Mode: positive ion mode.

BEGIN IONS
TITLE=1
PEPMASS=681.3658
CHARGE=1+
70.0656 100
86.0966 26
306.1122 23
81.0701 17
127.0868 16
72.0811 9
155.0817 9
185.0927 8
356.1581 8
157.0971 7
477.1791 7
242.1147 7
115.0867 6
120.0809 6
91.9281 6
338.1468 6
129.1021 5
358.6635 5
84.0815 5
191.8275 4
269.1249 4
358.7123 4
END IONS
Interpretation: Small ions: 155.0817 C7H11N2O2+, 127.0868 C6H11N2O+, 120.0809 C8H10N+, 115.0867 C5H11N2O+, 86.0966 C5H12N+, 81.0701 C6H9+, 72.0811 C4H10N+, 70.0656 C4H8N+. Possible markers: 86.0966 (leucine or isoleucine immonium), 70.0656 (proline immonium). Formula: undetermined. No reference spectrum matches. Elutes at 5.1 min.

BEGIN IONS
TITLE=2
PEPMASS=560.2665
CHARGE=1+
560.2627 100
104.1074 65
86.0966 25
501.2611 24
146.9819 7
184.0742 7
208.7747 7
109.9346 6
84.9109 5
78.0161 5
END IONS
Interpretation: Small ions: 104.1074 C5H14NO+, 86.0966 C5H12N+. Possible markers: 104.1074 (choline). Formula: undetermined. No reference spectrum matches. Elutes at 5.1 min.

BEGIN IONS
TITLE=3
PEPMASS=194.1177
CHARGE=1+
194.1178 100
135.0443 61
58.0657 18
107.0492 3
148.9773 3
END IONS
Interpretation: The ion is C11H16NO2+. A better scan would help confirm this. Elutes at 5.1 min.
Candidates for C11H16NO2 [M]+, with the chance of each: (4-carboxyphenyl)methyl-trimethylazanium, C[N+](C)(C)Cc1ccc(C(=O)O)cc1 30% | other 70%
Peaks: 58.0657 C3H8N+ | 107.0492 C7H7O+ (loss of C4H9NO) | 135.0443 C8H7O2+ (loss of C3H9N) | 194.1178 C11H16NO2+ precursor

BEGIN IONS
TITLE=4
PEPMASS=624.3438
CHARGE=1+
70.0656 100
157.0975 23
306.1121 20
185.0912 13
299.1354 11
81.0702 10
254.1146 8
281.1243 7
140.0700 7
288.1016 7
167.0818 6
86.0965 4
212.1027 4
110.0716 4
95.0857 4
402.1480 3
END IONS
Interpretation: Small ions: 167.0818 C8H11N2O2+, 157.0975 C7H13N2O2+, 81.0702 C6H9+, 70.0656 C4H8N+. Possible markers: 70.0656 (proline immonium). Formula: undetermined. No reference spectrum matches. Elutes at 5.1 min.

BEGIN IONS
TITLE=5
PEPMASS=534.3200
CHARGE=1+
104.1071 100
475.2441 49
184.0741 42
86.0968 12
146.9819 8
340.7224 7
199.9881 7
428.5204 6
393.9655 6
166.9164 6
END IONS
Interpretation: Tentatively the lipid LPC 16:0;O (C24H50NO8P, [M+Na]+). Elutes at 5.1 min.
Peaks: 86.0968 C5H12N+ | 104.1071 C5H14NO+ | 146.9819 C2H5NaO4P+ | 475.2441 C21H41NaO8P+ (loss of C3H9N)

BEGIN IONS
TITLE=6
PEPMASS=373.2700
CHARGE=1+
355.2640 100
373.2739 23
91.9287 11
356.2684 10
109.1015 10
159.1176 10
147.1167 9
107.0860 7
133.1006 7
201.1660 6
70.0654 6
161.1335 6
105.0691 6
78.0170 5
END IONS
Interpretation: Small ions: 159.1176 C12H15+, 147.1167 C11H15+, 109.1015 C8H13+, 107.0860 C8H11+, 70.0654 C4H8N+. Formula: undetermined. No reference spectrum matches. Elutes at 5.2 min.

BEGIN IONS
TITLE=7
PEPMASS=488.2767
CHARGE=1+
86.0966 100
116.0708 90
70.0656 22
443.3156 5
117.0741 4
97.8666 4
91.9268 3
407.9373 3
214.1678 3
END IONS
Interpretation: Ion C26H38N3O6+, likely [M+H]+ of C26H37N3O6; structure open. Elutes at 5.2 min.
Candidates for C26H37N3O6 [M+H]+, with the chance of each: CCC(C)C(NC(=O)C(=O)Cc1ccccc1)C(=O)NC(C(=O)N1CCCC1C(=O)O)C(C)CC (in silico) 9% | CCC(C)C(NC(=O)C(CC(C)C)NC(=O)C(=O)Cc1ccccc1)C(=O)N1CCCC1C(=O)O (in silico) 3% | other 88%
Peaks: 70.0656 C4H8N+ | 86.0966 C5H12N+ | 116.0708 C5H10NO2+

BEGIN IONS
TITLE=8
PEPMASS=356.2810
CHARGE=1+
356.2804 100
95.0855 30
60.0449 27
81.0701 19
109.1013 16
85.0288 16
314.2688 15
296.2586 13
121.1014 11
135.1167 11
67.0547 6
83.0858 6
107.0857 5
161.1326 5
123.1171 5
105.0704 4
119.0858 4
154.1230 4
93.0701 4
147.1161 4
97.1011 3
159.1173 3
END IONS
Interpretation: Ion C20H38NO4+, likely [M+H]+ of C20H37NO4; structure open. Elutes at 5.3 min.
Peaks: 60.0449 C2H6NO+ | 67.0547 C5H7+ | 81.0701 C6H9+ | 83.0858 C6H11+ | 85.0288 C4H5O2+ | 93.0701 C7H9+ | 95.0855 C7H11+ | 97.1011 C7H13+ | 105.0704 C8H9+ | 107.0857 C8H11+ | 109.1013 C8H13+ | 119.0858 C9H11+ | 121.1014 C9H13+ | 123.1171 C9H15+ | 135.1167 C10H15+ | 147.1161 C11H15+ | 154.1230 C9H16NO+ | 159.1173 C12H15+ | 161.1326 C12H17+ | 296.2586 C18H34NO2+ (loss of C2H4O2) | 314.2688 C18H36NO3+ (loss of C2H2O) | 356.2804 C20H38NO4+ precursor

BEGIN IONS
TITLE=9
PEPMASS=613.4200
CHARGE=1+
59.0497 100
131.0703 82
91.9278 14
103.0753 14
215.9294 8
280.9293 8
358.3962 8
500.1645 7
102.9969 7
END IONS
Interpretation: Small ions: 131.0703 C6H11O3+, 103.0753 C5H11O2+, 59.0497 C3H7O+. Formula: undetermined. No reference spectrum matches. Elutes at 5.3 min.

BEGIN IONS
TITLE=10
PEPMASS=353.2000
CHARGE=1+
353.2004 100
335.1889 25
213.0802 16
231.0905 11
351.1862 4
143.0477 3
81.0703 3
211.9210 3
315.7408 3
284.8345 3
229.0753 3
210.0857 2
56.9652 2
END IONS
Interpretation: Likely metal adduct ion. Elutes at 5.3 min.

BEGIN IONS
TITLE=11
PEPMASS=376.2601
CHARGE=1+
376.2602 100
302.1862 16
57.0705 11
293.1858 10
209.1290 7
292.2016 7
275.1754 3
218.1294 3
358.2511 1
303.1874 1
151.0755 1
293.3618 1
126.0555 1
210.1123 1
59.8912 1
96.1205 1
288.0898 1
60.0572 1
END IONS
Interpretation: Likely CC(C)(C)C(=O)Nc1cc(NC(=O)C(C)(C)C)cc(NC(=O)C(C)(C)C)c1 (C21H33N3O3, [M+H]+). Elutes at 5.3 min.
Candidates for C21H33N3O3 [M+H]+, with the chance of each: CC(C)(C)C(=O)Nc1cc(NC(=O)C(C)(C)C)cc(NC(=O)C(C)(C)C)c1 76% | other 24%
Peaks: 57.0705 C4H9+ from *C(C)(C)C | 126.0555 C6H8NO2+ | 151.0755 C9H11O2+ | 209.1290 C11H17N2O2+ | 210.1123 C11H16NO3+ | 218.1294 C12H16N3O+ | 275.1754 C16H23N2O2+ from *c1cc(NC(=O)C(C)(C)C)cc(NC(=O)C(C)(C)C)c1 | 292.2016 C16H26N3O2+ from *Nc1cc(NC(=O)C(C)(C)C)cc(NC(=O)C(C)(C)C)c1 | 293.1858 C16H25N2O3+ (loss of C5H9N) | 302.1862 C17H24N3O2+ (loss of C4H10O) | 376.2602 C21H34N3O3+ precursor

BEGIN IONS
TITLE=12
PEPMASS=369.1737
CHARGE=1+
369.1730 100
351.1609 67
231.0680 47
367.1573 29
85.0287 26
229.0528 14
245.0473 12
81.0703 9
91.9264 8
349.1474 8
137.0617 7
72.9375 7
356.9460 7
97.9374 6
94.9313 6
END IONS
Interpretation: Reads as iron adduct ion (FeC18H33O4+). Elutes at 5.3 min.

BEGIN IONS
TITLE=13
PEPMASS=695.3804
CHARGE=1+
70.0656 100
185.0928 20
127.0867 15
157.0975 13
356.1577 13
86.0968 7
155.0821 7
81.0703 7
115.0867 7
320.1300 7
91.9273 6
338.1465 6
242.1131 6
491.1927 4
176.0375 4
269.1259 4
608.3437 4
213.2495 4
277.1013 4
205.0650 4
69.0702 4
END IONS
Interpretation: Small ions: 157.0975 C7H13N2O2+, 155.0821 C7H11N2O2+, 127.0867 C6H11N2O+, 115.0867 C5H11N2O+, 86.0968 C5H12N+, 81.0703 C6H9+, 70.0656 C4H8N+. Possible markers: 70.0656 (proline immonium). Formula: undetermined. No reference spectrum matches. Elutes at 5.4 min.

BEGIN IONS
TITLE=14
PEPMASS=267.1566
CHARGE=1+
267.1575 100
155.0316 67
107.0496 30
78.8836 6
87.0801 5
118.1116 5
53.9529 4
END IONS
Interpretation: Ion formula probably C13H24NaO4+. Elutes at 5.4 min.
Candidates for C13H24O4 [M+Na]+, with the chance of each: octan-2-yl 2-acetyloxypropanoate, CCCCCCC(C)OC(=O)C(C)OC(C)=O 11% | octyl 2-acetyloxypropanoate, CCCCCCCCOC(=O)C(C)OC(C)=O 3% | other 86%
Peaks: 87.0801 C5H11O+ | 107.0496 C7H7O+ | 155.0316 C5H8NaO4+ | 267.1575 C13H24NaO4+ precursor

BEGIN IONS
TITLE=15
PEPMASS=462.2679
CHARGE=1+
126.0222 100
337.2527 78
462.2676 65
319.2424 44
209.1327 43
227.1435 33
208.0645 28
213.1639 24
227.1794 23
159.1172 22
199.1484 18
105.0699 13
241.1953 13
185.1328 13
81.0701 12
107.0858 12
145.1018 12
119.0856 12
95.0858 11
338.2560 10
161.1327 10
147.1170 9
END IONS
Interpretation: Ion formula probably C26H40NO4S+. Elutes at 5.4 min.
Peaks: 81.0701 C6H9+ | 95.0858 C7H11+ | 105.0699 C8H9+ | 107.0858 C8H11+ | 119.0856 C9H11+ | 126.0222 C2H8NO3S+ | 145.1018 C11H13+ | 147.1170 C11H15+ | 159.1172 C12H15+ | 161.1327 C12H17+ | 185.1328 C14H17+ | 199.1484 C15H19+ | 208.0645 C7H14NO4S+ | 209.1327 C16H17+ | 213.1639 C16H21+ | 227.1435 C16H19O+ | 227.1794 C17H23+ | 241.1953 C18H25+ | 319.2424 C24H31+ | 337.2527 C24H33O+ | 462.2676 C26H40NO4S+ precursor

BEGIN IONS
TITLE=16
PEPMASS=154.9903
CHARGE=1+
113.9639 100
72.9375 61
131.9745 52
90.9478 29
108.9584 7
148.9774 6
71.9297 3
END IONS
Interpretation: Likely inorganic or metal-containing ion. Elutes at 5.4 min.

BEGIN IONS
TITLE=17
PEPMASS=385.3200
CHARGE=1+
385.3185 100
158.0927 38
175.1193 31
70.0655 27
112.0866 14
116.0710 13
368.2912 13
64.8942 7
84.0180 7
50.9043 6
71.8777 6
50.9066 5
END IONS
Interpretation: Tentatively C14:0 N-Acyl Arginine, CCCCCCCCCCCCCC(=O)NC(CCCN=C(N)N)C(=O)O or a related isomer (C20H40N4O3, [M+H]+). Elutes at 5.4 min.
Peaks: 70.0655 C4H8N+ | 112.0866 C5H10N3+ | 116.0710 C5H10NO2+ | 158.0927 C6H12N3O2+ | 175.1193 C6H15N4O2+ | 368.2912 C20H38N3O3+ (loss of NH3) | 385.3185 C20H41N4O3+ precursor

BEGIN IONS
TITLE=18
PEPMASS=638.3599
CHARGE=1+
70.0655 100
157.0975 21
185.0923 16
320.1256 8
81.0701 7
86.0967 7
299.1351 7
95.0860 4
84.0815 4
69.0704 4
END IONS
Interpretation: Small ions: 157.0975 C7H13N2O2+, 86.0967 C5H12N+, 81.0701 C6H9+, 70.0655 C4H8N+. Possible markers: 70.0655 (proline immonium). Candidate ion formulas, none certain: C39H48N3O5+ 0.09. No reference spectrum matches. Elutes at 5.4 min.

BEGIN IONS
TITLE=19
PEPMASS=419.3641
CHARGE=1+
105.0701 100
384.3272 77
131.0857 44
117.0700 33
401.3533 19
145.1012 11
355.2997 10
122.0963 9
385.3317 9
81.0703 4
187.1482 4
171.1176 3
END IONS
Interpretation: Ion C26H47N2O2+, likely [M+H]+ of C26H46N2O2; structure open. Elutes at 5.5 min.
Peaks: 81.0703 C6H9+ | 105.0701 C8H9+ | 117.0700 C9H9+ | 122.0963 C8H12N+ | 131.0857 C10H11+ | 145.1012 C11H13+ | 187.1482 C14H19+ | 355.2997 C25H39O+ (loss of CH8N2O) | 384.3272 C26H42NO+ (loss of H2O + NH3) | 401.3533 C26H45N2O+ (loss of H2O)

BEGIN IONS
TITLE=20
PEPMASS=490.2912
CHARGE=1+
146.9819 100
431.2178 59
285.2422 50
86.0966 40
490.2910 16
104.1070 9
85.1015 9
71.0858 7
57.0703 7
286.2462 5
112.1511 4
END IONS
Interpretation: Tentatively the lipid LPC 14:0 (C22H46NO7P, [M+Na]+). Elutes at 5.5 min.
Peaks: 57.0703 C4H9+ | 71.0858 C5H11+ | 85.1015 C6H13+ | 86.0966 C5H12N+ | 104.1070 C5H14NO+ | 146.9819 C2H5NaO4P+ | 285.2422 C17H33O3+ | 431.2178 C19H37NaO7P+ (loss of C3H9N) | 490.2910 C22H46NNaO7P+ precursor

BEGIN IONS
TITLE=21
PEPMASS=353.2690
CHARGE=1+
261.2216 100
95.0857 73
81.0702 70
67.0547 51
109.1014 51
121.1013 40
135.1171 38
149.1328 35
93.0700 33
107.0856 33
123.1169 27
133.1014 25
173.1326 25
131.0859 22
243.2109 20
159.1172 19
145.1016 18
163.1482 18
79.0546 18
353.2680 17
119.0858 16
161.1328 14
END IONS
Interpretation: Tentatively the lipid MG 18:3 (C21H36O4, [M+H]+). Elutes at 5.5 min.
Peaks: 67.0547 C5H7+ | 79.0546 C6H7+ | 81.0702 C6H9+ | 93.0700 C7H9+ | 95.0857 C7H11+ | 107.0856 C8H11+ | 109.1014 C8H13+ | 119.0858 C9H11+ | 121.1013 C9H13+ | 123.1169 C9H15+ | 131.0859 C10H11+ | 133.1014 C10H13+ | 135.1171 C10H15+ | 145.1016 C11H13+ | 149.1328 C11H17+ | 159.1172 C12H15+ | 161.1328 C12H17+ | 163.1482 C12H19+ | 173.1326 C13H17+ | 243.2109 C18H27+ | 261.2216 C18H29O+ (loss of C3H8O3) | 353.2680 C21H37O4+ precursor

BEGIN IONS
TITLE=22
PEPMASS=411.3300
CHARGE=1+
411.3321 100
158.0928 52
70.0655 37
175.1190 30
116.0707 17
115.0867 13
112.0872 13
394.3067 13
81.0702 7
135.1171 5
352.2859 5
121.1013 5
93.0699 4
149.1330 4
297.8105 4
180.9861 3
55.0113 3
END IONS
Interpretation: Small ions: 158.0928 C6H12N3O2+, 149.1330 C11H17+, 135.1171 C10H15+, 121.1013 C9H13+, 116.0707 C5H10NO2+, 115.0867 C5H11N2O+, 112.0872 C5H10N3+, 93.0699 C7H9+, 81.0702 C6H9+, 70.0655 C4H8N+. Possible markers: 70.0655 (proline immonium). Formula: undetermined. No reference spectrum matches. Elutes at 5.6 min.

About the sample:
Species: Mus musculus
Mass spectrometer: Q Exactive
Run details: material: jejunum; extract: methanol-water (1:1); method: reverse phase C18, positive ESI, Q Exactive
Dataset: ABX 3D Mouse Plates 1-16
